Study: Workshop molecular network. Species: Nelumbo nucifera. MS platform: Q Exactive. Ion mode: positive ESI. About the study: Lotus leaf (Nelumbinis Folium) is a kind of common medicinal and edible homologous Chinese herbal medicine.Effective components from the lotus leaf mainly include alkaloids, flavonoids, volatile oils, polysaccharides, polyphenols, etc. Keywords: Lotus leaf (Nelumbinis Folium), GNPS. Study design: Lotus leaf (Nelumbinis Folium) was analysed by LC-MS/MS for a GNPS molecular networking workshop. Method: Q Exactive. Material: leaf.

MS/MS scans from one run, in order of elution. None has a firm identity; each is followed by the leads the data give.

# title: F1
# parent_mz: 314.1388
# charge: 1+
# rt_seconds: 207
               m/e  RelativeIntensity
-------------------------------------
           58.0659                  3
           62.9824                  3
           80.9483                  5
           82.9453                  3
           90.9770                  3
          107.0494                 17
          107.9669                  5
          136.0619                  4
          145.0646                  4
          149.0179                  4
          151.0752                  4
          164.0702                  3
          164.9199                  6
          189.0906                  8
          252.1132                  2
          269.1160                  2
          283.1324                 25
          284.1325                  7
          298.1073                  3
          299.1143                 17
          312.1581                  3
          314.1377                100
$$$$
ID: Likely formula C18H19NO4 ([M+H]+, ion C18H20NO4+).

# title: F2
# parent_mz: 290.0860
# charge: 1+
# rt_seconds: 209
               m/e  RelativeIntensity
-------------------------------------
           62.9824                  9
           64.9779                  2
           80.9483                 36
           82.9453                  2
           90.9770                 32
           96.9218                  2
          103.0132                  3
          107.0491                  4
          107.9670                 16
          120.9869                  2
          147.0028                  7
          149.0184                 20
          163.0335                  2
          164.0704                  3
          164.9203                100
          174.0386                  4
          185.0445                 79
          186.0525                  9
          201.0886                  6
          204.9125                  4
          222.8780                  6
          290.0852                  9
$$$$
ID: The ion is C10H13N5NaO4+. Another ion of the same compound would help confirm this. Some main peaks are unassigned, so the spectrum may be mixed.

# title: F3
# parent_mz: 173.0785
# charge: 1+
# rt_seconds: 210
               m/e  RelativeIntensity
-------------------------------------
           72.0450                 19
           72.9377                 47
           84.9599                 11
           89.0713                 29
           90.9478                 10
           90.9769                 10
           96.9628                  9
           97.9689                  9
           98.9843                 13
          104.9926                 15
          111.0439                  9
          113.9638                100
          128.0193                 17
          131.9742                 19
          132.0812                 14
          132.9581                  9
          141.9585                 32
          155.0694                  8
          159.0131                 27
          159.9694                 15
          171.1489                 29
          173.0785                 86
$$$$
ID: Best ion formula, uncertain: C6H14NaO4+. This spectrum alone may not be enough to confirm it. Some main peaks are unassigned, so the spectrum may be mixed.

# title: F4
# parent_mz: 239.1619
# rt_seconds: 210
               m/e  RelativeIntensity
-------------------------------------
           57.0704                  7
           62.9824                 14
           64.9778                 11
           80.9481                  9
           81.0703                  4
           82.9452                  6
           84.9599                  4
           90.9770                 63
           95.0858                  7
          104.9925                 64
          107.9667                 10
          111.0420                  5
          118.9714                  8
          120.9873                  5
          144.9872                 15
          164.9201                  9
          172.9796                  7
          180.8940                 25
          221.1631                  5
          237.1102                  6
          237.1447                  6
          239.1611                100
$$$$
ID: By mass alone: 57.0704 C4H9+.

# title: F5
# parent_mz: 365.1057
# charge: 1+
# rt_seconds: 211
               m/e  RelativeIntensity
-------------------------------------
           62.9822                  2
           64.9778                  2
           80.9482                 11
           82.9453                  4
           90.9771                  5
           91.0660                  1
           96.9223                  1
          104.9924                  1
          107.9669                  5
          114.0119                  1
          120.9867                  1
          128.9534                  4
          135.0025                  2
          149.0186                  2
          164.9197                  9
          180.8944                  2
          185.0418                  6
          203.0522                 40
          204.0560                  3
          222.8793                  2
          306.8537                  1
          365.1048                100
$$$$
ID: Likely formula C12H22O11 ([M+Na]+, ion C12H22NaO11+). Confidence 0.81.
Assigned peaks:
  365.1048 = C12H22NaO11+ precursor
  203.0522 = C6H12NaO6+
  185.0418 = C6H10NaO5+

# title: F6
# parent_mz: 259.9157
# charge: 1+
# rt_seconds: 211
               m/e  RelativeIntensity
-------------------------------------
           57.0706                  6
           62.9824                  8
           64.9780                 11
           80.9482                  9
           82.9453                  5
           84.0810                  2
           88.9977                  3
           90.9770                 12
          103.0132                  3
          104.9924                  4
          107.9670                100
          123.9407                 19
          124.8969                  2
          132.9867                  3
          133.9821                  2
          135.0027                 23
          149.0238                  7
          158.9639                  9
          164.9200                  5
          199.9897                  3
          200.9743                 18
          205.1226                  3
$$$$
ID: Reads as inorganic or metal-containing ion. Confidence 0.80.

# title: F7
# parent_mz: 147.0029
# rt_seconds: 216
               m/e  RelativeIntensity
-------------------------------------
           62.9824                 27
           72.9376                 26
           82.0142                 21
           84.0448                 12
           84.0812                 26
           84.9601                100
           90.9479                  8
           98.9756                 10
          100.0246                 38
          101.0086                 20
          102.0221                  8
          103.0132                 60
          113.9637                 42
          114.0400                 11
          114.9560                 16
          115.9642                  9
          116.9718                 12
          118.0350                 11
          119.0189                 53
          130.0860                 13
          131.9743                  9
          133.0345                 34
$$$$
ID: Precursor loses CO2 to 103.0132.

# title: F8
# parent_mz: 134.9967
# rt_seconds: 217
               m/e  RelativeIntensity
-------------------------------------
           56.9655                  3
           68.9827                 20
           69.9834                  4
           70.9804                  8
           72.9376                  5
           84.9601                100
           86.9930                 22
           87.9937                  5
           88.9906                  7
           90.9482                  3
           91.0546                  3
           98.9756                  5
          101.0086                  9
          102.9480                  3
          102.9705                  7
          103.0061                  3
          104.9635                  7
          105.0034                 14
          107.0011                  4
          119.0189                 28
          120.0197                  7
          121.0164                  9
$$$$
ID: Likely calcium adduct ion: CaC2H7O4+. Confidence 0.68.

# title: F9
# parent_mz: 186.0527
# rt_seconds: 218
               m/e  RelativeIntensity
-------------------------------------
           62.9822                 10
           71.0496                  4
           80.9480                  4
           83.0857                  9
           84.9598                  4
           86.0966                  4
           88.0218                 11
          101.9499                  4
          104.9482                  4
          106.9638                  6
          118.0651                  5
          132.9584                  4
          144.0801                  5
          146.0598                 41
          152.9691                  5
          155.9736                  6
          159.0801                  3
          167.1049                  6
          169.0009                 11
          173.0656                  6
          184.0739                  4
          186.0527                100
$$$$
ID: By mass alone: 146.0598 C9H8NO+, 118.0651 C8H8N+, 71.0496 C4H7O+.

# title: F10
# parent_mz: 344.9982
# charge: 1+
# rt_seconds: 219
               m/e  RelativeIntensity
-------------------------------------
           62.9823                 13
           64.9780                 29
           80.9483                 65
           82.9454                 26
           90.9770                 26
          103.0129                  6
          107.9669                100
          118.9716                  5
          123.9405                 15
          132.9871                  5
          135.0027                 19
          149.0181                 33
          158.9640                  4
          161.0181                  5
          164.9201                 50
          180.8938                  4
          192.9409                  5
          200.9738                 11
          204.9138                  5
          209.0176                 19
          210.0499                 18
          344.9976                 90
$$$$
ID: Reads as inorganic or metal-containing ion. Confidence 0.80.

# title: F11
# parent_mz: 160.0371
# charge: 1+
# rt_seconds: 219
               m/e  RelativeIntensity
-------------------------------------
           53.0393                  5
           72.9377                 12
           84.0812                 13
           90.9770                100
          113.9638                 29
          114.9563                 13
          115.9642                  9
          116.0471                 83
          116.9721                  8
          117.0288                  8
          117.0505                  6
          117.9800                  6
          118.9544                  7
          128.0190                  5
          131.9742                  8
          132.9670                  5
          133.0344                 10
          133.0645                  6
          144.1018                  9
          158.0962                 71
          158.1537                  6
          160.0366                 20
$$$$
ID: Precursor loses CO2 to 116.0471.

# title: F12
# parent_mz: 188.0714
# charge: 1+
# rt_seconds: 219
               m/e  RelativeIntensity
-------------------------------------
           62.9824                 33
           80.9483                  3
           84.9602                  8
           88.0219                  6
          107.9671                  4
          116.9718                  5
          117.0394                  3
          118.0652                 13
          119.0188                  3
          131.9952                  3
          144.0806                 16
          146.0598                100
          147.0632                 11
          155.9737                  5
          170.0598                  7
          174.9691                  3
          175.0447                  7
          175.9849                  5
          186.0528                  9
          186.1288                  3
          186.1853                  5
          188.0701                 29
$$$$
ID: By mass alone: 146.0598 C9H8NO+, 144.0806 C10H10N+, 118.0652 C8H8N+.

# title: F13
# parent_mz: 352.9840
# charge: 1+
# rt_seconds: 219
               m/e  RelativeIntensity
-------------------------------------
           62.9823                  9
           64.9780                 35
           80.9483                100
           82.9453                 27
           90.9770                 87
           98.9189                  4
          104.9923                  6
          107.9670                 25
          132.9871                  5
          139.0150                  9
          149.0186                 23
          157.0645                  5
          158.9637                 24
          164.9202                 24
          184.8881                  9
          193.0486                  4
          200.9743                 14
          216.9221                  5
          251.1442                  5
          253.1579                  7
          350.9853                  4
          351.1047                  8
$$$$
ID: Reads as inorganic or metal-containing ion. Confidence 0.80.

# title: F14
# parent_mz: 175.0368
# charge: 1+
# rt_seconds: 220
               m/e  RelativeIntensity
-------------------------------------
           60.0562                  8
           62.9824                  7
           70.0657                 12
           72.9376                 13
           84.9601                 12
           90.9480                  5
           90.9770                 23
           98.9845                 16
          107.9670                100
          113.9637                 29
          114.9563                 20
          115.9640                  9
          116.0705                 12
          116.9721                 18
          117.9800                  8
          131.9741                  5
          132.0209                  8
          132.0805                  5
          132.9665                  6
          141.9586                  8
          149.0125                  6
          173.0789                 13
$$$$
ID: Reads as inorganic or metal-containing ion. Confidence 0.80.

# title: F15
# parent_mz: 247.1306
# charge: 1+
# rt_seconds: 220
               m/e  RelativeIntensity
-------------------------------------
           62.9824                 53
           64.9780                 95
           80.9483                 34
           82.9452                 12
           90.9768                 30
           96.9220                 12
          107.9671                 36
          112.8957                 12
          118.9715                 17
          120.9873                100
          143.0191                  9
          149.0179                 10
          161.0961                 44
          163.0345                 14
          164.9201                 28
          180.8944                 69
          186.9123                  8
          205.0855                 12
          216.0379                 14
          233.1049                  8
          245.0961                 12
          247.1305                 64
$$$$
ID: No annotation.
